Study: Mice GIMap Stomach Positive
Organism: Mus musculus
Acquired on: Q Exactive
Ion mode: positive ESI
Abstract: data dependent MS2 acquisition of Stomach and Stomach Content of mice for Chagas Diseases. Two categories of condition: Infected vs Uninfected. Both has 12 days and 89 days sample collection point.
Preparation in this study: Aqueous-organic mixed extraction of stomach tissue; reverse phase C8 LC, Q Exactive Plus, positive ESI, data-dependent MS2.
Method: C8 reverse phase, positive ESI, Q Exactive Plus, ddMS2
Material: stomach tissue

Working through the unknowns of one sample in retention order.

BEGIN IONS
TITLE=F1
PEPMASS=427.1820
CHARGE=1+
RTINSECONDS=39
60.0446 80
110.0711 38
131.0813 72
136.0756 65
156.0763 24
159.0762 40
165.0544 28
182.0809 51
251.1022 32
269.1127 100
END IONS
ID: Likely formula C18H26N4O8 ([M+H]+, ion C18H27N4O8+). Estimated probability 0.76.
Peak formulas, by exact mass: 60.0446 C2H6NO+; 110.0711 C5H8N3+; 131.0813 C5H11N2O2+; 136.0756 C8H10NO+; 156.0763 C6H10N3O2+; 159.0762 C6H11N2O3+; 165.0544 C9H9O3+; 182.0809 C9H12NO3+; 251.1022 C12H15N2O4+; 269.1127 C12H17N2O5+
Candidates for C18H26N4O8 [M+H]+, with the chance of each: CC(NC(=O)C(N)CO)C(=O)NC(CO)C(=O)NC(Cc1ccc(O)cc1)C(=O)O (in silico): 0.09; CC(N)C(=O)NC(CO)C(=O)NC(CO)C(=O)NC(Cc1ccc(O)cc1)C(=O)O (in silico): 0.06; other: 0.85

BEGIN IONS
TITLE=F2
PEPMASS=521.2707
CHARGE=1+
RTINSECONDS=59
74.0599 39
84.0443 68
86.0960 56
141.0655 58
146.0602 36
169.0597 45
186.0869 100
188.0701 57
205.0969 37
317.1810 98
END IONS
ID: Ion formula probably C24H37N6O7+. Estimated probability 0.60.
Peak formulas, by exact mass: 74.0599 C3H8NO+; 84.0443 C4H6NO+; 86.0960 C5H12N+; 141.0655 C6H9N2O2+; 146.0602 C9H8NO+; 169.0597 C7H9N2O3+; 186.0869 C7H12N3O3+; 188.0701 C11H10NO2+; 205.0969 C11H13N2O2+; 317.1810 C13H25N4O5+

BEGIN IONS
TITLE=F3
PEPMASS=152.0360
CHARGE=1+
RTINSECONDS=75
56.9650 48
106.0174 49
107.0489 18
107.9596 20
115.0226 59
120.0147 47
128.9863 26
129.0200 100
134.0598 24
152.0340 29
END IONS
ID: No formula scored well. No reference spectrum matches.

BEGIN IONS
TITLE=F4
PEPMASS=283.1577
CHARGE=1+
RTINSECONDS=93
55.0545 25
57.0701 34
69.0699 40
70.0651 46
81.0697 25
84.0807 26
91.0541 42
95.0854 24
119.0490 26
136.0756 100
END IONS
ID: Small ions: 136.0756 C8H10NO+, 95.0854 C7H11+, 91.0541 C7H7+, 84.0807 C5H10N+, 81.0697 C6H9+, 70.0651 C4H8N+, 69.0699 C5H9+, 57.0701 C4H9+, 55.0545 C4H7+. Possible markers: 136.0756 (tyrosine immonium), 91.0541 (benzyl or tropylium), 84.0807 (lysine or pipecolate immonium). Formula candidates: C13H23N4OS+ 0.12. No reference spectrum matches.

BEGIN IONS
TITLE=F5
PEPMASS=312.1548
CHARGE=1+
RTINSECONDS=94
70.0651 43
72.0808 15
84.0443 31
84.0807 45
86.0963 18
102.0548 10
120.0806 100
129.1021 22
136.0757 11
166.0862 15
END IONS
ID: Formula candidates: C14H22N3O5+ 0.81. Top candidate: [M+H]+ of C14H21N3O5. Under C14H22N3O5+: fragments: 166.0862 C9H12NO2+, 136.0757 C8H10NO+, 129.1021 C6H13N2O+, 120.0806 C8H10N+, 102.0548 C4H8NO2+, 86.0963 C5H12N+, 84.0807 C5H10N+, 84.0443 C4H6NO+, 72.0808 C4H10N+, 70.0651 C4H8N+. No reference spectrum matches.

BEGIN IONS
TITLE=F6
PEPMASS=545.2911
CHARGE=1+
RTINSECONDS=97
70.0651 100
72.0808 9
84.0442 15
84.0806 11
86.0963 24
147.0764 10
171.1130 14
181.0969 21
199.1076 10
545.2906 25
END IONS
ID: Small ions: 171.1130 C8H15N2O2+, 147.0764 C5H11N2O3+, 86.0963 C5H12N+, 84.0806 C5H10N+, 84.0442 C4H6NO+, 72.0808 C4H10N+, 70.0651 C4H8N+. Possible markers: 86.0963 (leucine or isoleucine immonium), 84.0442 (glutamate or glutamine fragment), 70.0651 (proline immonium). No formula scored well. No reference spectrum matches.

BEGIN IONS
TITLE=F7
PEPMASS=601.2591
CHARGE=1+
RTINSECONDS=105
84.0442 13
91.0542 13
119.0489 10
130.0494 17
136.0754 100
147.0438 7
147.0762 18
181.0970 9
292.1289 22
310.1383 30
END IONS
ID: Small ions: 147.0762 C5H11N2O3+, 136.0754 C8H10NO+, 130.0494 C5H8NO3+, 91.0542 C7H7+, 84.0442 C4H6NO+. Possible markers: 136.0754 (tyrosine immonium). No formula scored well. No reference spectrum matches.

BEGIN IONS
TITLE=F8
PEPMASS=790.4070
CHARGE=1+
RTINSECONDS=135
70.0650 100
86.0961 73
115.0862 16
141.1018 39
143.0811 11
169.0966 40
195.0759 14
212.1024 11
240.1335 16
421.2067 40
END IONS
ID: Ion formula probably C36H56N9O11+. Estimated probability 0.69.
Peak formulas, by exact mass: 70.0650 C4H8N+; 86.0961 C5H12N+; 115.0862 C5H11N2O+; 141.1018 C7H13N2O+; 143.0811 C6H11N2O2+; 169.0966 C8H13N2O2+; 195.0759 C9H11N2O3+; 212.1024 C9H14N3O3+; 240.1335 C11H18N3O3+

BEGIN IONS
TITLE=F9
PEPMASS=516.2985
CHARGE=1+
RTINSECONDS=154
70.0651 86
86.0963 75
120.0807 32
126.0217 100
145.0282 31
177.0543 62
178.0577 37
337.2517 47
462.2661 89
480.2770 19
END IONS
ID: [M+H]+ of C26H45NO7S; a weak lead is taurohyocholic acid, CC(CCC(=O)NCCS(=O)(=O)O)C1CCC2C3C(O)C(O)C4CC(O)CCC4(C)C3CCC12C or something close to it. Likely class: Steroids and steroid derivatives. Estimated probability 0.63.
Peak formulas, by exact mass: 70.0651 C4H8N+; 86.0963 C5H12N+; 120.0807 C8H10N+; 126.0217 C2H8NO3S+; 145.0282 C9H5O2+; 177.0543 C10H9O3+; 337.2517 C24H33O+; 462.2661 C26H40NO4S+; 480.2770 C26H42NO5S+
Candidates for C26H45NO7S [M+H]+, with the chance of each: CC(CCC(=O)NCCS(=O)(=O)O)C1CCC2C3(O)CCC4CC(O)CCC4(C)C3CC(O)C12C: 0.08; taurohyocholic acid, CC(CCC(=O)NCCS(=O)(=O)O)C1CCC2C3C(O)C(O)C4CC(O)CCC4(C)C3CCC12C: 0.03; other: 0.89

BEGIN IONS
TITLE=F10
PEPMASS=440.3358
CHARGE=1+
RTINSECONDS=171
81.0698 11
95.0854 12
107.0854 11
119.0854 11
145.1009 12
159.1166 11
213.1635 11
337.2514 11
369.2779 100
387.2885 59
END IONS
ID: Likely Cholic Acid, Methyl Ester, COC(=O)CCC(C)C1CCC2C3C(O)CC4CC(O)CCC4(C)C3CC(O)C12C or a close isomer (C25H42O5, [M+NH4]+). Likely class: Steroids and steroid derivatives. Estimated probability 0.86.
Peak formulas, by exact mass: 81.0698 C6H9+; 95.0854 C7H11+; 107.0854 C8H11+; 119.0854 C9H11+; 145.1009 C11H13+; 159.1166 C12H15+; 213.1635 C16H21+; 337.2514 C24H33O+; 369.2779 C25H37O2+; 387.2885 C25H39O3+
Candidates for C25H42O5 [M+NH4]+, with the chance of each: CC(CC(C)C1CCC2C3C(O)CC4CC(O)CCC4(C)C3CC(O)C12C)C(=O)O: 0.08; Cholic Acid, Methyl Ester, COC(=O)CCC(C)C1CCC2C3C(O)CC4CC(O)CCC4(C)C3CC(O)C12C: 0.05; Homocholic acid, CC(CCCC(=O)O)C1CCC2C3C(O)CC4CC(O)CCC4(C)C3CC(O)C12C: 0.04; other: 0.83

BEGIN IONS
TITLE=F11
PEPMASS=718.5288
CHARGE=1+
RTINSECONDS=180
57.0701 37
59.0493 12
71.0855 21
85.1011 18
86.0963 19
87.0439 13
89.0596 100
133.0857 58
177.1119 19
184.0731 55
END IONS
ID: Small ions: 133.0857 C6H13O3+, 89.0596 C4H9O2+, 87.0439 C4H7O2+, 86.0963 C5H12N+, 85.1011 C6H13+, 71.0855 C5H11+, 59.0493 C3H7O+, 57.0701 C4H9+. Possible markers: 133.0857 (polyethylene glycol unit), 89.0596 (polyethylene glycol unit). No formula scored well. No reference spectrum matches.

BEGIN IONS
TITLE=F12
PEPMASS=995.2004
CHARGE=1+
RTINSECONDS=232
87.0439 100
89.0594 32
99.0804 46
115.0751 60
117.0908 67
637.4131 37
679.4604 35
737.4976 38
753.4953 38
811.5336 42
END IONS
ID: Small ions: 117.0908 C6H13O2+, 115.0751 C6H11O2+, 99.0804 C6H11O+, 89.0594 C4H9O2+, 87.0439 C4H7O2+. Possible markers: 89.0594 (polyethylene glycol unit). No formula scored well. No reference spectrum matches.

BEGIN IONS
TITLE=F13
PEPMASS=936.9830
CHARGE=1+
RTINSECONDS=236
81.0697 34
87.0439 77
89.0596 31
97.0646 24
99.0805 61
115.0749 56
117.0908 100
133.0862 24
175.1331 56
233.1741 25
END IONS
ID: Small ions: 133.0862 C6H13O3+, 117.0908 C6H13O2+, 115.0749 C6H11O2+, 99.0805 C6H11O+, 97.0646 C6H9O+, 89.0596 C4H9O2+, 87.0439 C4H7O2+, 81.0697 C6H9+. Possible markers: 133.0862 (polyethylene glycol unit), 89.0596 (polyethylene glycol unit). No formula scored well. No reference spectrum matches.

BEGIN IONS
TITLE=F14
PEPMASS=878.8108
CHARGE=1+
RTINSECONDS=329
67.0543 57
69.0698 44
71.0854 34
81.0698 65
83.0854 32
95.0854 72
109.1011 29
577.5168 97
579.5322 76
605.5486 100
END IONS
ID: Small ions: 109.1011 C8H13+, 95.0854 C7H11+, 83.0854 C6H11+, 81.0698 C6H9+, 71.0854 C5H11+, 69.0698 C5H9+, 67.0543 C5H7+. No formula scored well. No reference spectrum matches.

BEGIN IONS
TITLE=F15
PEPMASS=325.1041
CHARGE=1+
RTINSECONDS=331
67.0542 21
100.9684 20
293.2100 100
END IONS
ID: Ion formula probably C14H22KO6+. This ion alone may not settle the call.

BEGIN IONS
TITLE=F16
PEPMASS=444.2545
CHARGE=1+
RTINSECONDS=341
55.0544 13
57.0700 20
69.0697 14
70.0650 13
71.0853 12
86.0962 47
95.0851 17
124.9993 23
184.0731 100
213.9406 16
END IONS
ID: Small ions: 95.0851 C7H11+, 86.0962 C5H12N+, 71.0853 C5H11+, 70.0650 C4H8N+, 69.0697 C5H9+, 57.0700 C4H9+, 55.0544 C4H7+. No formula scored well. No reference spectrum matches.

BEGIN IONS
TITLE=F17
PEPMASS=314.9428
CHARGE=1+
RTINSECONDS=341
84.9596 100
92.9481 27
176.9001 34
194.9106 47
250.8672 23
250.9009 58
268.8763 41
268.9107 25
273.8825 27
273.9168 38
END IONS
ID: Reads as inorganic or metal-containing ion. Estimated probability 0.65.

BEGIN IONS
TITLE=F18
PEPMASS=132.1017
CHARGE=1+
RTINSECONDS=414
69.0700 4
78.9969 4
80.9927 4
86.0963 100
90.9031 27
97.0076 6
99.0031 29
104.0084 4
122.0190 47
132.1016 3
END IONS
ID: Likely formula C6H13NO2 ([M+H]+, ion C6H14NO2+). Some main peaks are unassigned, so the spectrum may be mixed.
